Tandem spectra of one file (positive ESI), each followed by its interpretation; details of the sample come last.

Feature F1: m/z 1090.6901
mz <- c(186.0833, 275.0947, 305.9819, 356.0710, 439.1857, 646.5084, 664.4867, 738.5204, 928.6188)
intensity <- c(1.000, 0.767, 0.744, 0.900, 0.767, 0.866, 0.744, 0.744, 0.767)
Best ion formula, uncertain: C54H101NNaO19+. Class: Sphingolipids. This ion alone may not settle the call. RT 510 s.

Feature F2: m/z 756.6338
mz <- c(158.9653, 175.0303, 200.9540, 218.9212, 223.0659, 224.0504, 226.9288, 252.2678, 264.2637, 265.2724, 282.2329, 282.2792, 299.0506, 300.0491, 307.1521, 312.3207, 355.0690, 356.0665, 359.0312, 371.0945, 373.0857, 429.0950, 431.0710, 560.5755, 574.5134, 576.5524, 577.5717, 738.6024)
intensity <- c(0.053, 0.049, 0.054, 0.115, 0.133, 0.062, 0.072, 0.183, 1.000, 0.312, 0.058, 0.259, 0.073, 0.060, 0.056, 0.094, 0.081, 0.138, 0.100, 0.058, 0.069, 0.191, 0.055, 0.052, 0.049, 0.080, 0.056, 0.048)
Best ion formula, uncertain: C44H86NO8+. Much of the strong signal is not assigned to this ion. RT 575 s.

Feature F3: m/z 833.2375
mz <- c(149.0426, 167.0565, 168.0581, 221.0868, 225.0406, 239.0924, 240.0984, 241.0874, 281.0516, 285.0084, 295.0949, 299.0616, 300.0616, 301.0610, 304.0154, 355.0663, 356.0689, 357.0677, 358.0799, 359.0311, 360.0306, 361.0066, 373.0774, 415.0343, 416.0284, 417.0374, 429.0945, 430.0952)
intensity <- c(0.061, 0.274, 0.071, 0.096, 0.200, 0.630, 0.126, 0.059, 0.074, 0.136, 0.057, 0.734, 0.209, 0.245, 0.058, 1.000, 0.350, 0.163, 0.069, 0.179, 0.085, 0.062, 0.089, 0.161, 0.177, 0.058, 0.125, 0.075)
Reads as siloxane background ion. RT 745 s.

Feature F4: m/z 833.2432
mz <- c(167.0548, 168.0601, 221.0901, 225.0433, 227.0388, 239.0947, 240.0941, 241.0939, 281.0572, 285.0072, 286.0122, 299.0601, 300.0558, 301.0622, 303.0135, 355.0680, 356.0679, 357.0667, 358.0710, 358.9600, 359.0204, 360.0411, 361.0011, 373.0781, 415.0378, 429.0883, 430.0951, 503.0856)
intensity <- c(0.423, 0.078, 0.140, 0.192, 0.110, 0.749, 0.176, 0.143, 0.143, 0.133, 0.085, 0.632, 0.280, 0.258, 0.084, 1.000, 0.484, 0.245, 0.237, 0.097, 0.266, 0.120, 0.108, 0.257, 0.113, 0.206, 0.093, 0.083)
Reads as siloxane background ion. RT 785 s.

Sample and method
Source given for the study: animalia
Acquired on: maXis
Preparation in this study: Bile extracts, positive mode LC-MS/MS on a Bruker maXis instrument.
Material: bile
Method: positive mode LC-MS/MS, maXis
Data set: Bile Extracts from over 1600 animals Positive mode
